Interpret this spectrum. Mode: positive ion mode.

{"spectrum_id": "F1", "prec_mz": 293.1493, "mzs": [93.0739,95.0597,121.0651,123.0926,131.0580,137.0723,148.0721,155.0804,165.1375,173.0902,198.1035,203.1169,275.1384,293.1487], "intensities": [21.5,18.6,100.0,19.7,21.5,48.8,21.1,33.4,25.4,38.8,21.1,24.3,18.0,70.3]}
Best ion formula, uncertain: C15H21N2O4+. Observed at 2.5 min.
Peak formulas, by exact mass: 293.1487: C15H21N2O4+ precursor; 275.1384: C15H19N2O3+; 203.1169: C12H15N2O+; 198.1035: C14H14O+•; 165.1375: C10H17N2+; 155.0804: C7H11N2O2+; 123.0926: C7H11N2+; 121.0651: C8H9O+; 95.0597: C5H7N2+

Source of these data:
Sample origin: Solanum tuberosum
MS platform: maXis Impact
Strain: Russet Burbank
Treatment: Chips
Flesh color: White
Material: potato tuber
Method: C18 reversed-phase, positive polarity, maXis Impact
Study: Potato Metabolites - C18-LC-MS/MS - Positive Polarity
